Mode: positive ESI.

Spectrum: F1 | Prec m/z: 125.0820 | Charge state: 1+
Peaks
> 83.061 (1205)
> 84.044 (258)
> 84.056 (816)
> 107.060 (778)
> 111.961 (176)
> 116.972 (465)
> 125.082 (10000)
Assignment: Low-mass fragments fit 84.056 C3H6N3+, 84.044 C4H6NO+, 83.061 C4H7N2+. Possible markers: 84.044 (glutamate or glutamine fragment). No confident formula. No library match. Retention 11.4 min.

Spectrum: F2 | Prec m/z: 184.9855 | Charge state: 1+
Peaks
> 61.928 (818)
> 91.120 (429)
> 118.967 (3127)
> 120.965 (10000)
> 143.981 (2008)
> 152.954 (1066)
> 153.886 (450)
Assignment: Reads as inorganic or metal-containing ion. Estimated probability 0.80. Retention 11.5 min.

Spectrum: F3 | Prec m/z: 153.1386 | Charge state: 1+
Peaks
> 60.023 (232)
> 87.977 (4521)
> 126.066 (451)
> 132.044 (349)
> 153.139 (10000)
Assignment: Best ion formula, uncertain: C9H17N2+. Retention 11.7 min.

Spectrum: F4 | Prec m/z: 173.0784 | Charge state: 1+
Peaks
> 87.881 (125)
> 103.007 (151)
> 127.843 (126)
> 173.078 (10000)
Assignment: Reads as inorganic or metal-containing ion. A better scan would help confirm this. Estimated probability 0.76. Retention 11.7 min.

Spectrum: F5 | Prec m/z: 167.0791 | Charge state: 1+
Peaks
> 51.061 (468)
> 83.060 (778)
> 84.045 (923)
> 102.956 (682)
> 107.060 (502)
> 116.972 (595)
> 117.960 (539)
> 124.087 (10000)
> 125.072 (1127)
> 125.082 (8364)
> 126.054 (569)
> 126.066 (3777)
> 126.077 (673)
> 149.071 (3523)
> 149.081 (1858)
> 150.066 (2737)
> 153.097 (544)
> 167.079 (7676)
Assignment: Low-mass fragments fit 126.066 C5H8N3O+, 125.082 C5H9N4+, 84.045 C4H6NO+, 83.060 C4H7N2+. No confident formula. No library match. Retention 11.7 min.

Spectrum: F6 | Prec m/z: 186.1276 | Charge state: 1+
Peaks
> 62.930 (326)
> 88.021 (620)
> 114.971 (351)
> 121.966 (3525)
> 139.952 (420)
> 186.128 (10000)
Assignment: Reads as inorganic or metal-containing ion. A better scan would help confirm this. Estimated probability 0.78. Retention 11.7 min.

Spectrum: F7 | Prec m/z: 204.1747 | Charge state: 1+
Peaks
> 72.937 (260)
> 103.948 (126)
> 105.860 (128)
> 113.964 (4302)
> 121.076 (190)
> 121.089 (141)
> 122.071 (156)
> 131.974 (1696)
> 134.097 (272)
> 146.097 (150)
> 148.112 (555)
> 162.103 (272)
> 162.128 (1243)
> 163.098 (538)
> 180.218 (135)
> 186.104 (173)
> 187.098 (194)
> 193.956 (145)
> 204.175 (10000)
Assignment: Composition C14H22N+; not identified further. A better scan would help confirm this. Retention 11.7 min.

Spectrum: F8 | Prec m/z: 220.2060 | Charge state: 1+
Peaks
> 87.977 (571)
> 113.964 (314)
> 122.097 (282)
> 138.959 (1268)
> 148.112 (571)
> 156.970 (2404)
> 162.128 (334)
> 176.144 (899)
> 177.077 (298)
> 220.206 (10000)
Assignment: Reads as inorganic or metal-containing ion. Estimated probability 0.80. Retention 11.8 min.

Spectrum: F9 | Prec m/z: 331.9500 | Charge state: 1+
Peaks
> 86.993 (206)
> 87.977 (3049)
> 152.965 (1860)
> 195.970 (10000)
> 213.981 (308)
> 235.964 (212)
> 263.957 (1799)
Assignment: Reads as inorganic or metal-containing ion. Estimated probability 0.80. Retention 11.8 min.

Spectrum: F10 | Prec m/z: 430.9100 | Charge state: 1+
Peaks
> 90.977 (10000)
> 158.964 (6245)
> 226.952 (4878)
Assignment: Reads as inorganic or metal-containing ion. Estimated probability 0.80. Retention 11.8 min.

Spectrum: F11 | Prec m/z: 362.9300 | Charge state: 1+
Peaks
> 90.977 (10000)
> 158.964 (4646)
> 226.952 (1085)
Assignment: Likely salt cluster ion: C2H9O10SNa6+. Estimated probability 0.97. Retention 11.8 min.

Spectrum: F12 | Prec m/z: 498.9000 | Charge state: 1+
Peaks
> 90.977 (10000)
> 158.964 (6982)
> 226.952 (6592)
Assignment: Likely salt cluster ion: C7H3O10F6Na6+. Estimated probability 0.96. Retention 11.8 min.

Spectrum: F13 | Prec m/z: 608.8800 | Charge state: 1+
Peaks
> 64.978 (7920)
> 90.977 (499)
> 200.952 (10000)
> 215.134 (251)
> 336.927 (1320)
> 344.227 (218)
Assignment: Reads as inorganic or metal-containing ion. Estimated probability 0.80. Retention 11.8 min.

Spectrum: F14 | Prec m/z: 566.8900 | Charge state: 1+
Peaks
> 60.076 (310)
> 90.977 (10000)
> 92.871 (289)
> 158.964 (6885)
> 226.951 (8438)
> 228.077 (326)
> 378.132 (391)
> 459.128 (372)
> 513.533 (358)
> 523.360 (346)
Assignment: Reads as inorganic or metal-containing ion. Estimated probability 0.80. Retention 11.8 min.

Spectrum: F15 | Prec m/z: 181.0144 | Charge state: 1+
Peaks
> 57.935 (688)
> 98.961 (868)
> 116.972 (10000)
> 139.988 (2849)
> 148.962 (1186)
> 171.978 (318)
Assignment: Reads as inorganic or metal-containing ion. Estimated probability 0.80. Retention 11.8 min.

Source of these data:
Organism: Rattus
MS platform: Q Exactive
Preparation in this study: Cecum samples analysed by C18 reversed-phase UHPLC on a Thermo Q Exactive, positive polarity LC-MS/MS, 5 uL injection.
Material: cecum
Method: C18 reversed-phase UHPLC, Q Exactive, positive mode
Title: SEED - Rat Cecum
MassIVE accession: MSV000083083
